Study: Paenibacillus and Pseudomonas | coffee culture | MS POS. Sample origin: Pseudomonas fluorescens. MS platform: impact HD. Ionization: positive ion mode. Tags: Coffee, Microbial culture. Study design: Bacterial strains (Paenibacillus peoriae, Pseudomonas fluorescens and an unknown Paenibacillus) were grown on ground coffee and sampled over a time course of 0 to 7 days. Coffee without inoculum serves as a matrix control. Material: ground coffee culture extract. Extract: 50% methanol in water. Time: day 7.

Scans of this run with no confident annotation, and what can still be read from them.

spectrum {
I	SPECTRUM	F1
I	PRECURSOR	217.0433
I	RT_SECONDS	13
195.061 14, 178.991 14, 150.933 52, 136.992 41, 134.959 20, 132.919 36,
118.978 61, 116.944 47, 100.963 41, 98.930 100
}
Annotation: Likely inorganic or metal-containing ion.

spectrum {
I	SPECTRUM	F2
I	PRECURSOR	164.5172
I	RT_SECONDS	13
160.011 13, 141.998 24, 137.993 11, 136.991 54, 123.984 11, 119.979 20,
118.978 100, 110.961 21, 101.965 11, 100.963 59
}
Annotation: Likely inorganic or metal-containing ion.

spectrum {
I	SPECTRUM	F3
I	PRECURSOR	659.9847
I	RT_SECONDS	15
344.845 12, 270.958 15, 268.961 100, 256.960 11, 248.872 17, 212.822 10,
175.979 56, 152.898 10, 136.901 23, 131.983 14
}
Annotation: Likely inorganic or metal-containing ion.

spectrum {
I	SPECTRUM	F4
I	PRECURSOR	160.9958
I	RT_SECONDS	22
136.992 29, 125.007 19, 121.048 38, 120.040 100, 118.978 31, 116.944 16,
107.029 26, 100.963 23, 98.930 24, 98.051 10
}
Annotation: Likely inorganic or metal-containing ion. A better scan would help confirm this.

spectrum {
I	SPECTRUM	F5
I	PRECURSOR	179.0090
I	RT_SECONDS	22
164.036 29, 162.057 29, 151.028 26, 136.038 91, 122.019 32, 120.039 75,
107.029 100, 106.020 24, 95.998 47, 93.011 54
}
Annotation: Likely inorganic or metal-containing ion. A better scan would help confirm this.

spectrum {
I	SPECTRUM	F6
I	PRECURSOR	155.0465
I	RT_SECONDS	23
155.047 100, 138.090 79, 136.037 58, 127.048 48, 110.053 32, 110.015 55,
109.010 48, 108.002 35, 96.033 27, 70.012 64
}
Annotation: Unknown.

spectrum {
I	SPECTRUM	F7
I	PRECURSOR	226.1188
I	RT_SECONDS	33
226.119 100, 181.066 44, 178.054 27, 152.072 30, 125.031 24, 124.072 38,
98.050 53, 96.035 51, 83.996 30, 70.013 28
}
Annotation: Ion formula probably C10H16N3O3+. Much of the strong signal is not assigned to this ion.

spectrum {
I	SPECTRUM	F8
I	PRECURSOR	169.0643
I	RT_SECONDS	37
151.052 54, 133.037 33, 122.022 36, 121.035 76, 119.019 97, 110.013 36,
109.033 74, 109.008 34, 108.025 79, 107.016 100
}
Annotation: No annotation.

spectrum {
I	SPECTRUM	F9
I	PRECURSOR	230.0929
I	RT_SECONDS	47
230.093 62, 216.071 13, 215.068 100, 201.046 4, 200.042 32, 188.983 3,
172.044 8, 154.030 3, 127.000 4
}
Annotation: Ion formula probably C12H12N3O2+.
Peak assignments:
230.093 C12H12N3O2+ precursor
215.068 C11H9N3O2+•

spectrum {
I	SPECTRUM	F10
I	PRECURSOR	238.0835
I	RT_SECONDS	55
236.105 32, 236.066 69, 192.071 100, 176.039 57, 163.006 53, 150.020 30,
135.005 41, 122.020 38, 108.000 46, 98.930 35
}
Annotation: Ion formula probably C10H12N3O4+. Another ion of the same compound would help confirm this. Much of the strong signal is not assigned to this ion.

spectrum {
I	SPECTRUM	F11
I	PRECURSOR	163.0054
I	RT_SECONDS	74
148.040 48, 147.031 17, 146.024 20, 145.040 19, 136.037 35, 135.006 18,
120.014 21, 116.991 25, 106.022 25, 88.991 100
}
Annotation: Likely metal adduct ion.

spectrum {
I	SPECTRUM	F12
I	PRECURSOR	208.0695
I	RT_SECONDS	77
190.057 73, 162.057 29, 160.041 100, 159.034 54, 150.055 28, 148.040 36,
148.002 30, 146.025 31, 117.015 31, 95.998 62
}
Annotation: Mass differences fit H2O to 190.057.

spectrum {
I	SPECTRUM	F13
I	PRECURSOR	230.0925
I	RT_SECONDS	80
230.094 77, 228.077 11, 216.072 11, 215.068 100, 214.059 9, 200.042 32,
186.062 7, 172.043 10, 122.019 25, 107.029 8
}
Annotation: Ion formula probably C12H12N3O2+.
Peak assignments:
230.094 C12H12N3O2+ precursor
215.068 C11H9N3O2+•

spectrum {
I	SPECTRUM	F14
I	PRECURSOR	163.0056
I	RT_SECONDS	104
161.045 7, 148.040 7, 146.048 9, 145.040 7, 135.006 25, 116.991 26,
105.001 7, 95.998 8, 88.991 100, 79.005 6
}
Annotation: Likely metal adduct ion.

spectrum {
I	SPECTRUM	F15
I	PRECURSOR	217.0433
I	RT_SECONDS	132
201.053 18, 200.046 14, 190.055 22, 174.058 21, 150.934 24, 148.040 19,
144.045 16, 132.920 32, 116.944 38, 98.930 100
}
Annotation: Likely inorganic or metal-containing ion. A better scan would help confirm this.

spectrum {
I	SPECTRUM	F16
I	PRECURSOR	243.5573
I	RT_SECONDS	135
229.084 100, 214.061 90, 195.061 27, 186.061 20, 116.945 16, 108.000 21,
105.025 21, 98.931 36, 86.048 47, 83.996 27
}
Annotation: Likely inorganic or metal-containing ion. A better scan would help confirm this.

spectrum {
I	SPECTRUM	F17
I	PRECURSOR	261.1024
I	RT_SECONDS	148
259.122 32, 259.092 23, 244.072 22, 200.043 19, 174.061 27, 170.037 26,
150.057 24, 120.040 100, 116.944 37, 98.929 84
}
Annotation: Mass differences fit C3H9NO2 to 170.037.

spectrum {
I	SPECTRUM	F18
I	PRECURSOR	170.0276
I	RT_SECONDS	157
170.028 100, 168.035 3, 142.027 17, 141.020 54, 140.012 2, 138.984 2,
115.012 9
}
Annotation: Reads as calcium adduct ion (CaC9H8N+).

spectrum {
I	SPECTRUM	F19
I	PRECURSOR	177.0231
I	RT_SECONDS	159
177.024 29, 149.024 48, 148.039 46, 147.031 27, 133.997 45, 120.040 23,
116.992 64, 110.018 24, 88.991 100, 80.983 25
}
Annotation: Reads as calcium adduct ion (CaC5H12NOCl+).

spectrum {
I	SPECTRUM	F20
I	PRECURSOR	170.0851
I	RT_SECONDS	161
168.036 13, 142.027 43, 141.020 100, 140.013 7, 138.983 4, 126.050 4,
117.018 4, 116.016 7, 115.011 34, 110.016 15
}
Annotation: Reads as calcium adduct ion (CaC7H16NO+).

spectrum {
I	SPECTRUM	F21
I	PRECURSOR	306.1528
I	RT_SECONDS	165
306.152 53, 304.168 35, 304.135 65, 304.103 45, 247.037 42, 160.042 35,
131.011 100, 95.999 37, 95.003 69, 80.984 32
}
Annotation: Unknown.

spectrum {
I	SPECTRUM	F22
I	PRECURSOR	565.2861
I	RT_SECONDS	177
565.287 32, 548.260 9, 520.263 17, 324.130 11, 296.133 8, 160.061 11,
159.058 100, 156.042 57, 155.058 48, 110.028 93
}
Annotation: Mass differences fit CH3NO to 520.263. Ranked ion formulas (unconfirmed): C31H41N4O4S+ (score 0.14, explains 97%).

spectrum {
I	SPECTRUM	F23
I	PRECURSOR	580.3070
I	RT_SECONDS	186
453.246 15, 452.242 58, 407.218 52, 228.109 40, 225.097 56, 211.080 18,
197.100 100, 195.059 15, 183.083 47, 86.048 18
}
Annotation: Ranked ion formulas (unconfirmed): C29H46N3O7S+ (score 0.16, explains 89%).

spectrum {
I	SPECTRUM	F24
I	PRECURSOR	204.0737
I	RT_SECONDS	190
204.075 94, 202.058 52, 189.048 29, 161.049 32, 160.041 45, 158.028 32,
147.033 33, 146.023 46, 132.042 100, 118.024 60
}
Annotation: Reads as calcium adduct ion (CaC7H18NOS+).

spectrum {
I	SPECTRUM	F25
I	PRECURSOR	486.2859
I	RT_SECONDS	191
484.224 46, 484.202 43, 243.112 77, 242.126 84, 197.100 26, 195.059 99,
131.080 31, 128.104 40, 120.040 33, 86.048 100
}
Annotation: Unassigned.

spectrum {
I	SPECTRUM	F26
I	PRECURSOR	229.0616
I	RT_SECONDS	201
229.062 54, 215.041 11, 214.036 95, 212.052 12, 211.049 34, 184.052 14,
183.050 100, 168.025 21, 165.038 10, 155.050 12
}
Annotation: C12H9N2O3+; most likely C12H8N2O3 as [M+H]+. No structure assigned.

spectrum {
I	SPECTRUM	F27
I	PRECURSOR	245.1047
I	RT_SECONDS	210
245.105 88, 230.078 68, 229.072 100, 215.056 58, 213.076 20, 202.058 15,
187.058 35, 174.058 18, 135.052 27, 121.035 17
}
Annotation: Ranked ion formulas (unconfirmed): C12H13N4O2+ (score 0.86, explains 41%). If right, neutral C12H12N4O2, [M+H]+. Under C12H13N4O2+: main product ions: 229.072 C11H9N4O2+, 215.056 C10H7N4O2+, 213.076 C11H9N4O+.

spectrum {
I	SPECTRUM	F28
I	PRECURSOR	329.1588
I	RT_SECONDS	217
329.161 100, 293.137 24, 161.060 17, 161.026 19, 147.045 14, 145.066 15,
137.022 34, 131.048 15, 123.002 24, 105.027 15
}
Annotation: Mass differences fit 2 H2O to 293.137.

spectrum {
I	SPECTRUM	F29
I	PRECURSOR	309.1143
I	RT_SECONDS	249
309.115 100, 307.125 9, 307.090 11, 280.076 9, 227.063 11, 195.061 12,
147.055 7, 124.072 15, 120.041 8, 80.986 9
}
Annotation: Ion formula probably C19H17O4+. A better scan would help confirm this.

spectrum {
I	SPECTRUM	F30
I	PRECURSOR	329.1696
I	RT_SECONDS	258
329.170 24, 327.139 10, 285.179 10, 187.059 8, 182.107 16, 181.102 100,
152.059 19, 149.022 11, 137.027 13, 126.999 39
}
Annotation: Ion formula probably C19H25N2OS+.
Peak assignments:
329.170 C19H25N2OS+ precursor
181.102 C14H13+ loss of C5H12N2OS
Possible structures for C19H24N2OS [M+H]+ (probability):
CSCCC(N)C(=O)NCc1ccc(-c2cccc(C)c2)cc1 (4%)
CSCCC(N)C(=O)NCc1cccc(-c2cccc(C)c2)c1 (4%)
2-(2,2-diphenylethylamino)-4-methylsulfanylbutanamide, CSCCC(NCC(c1ccccc1)c1ccccc1)C(N)=O (3%)
other (89%)
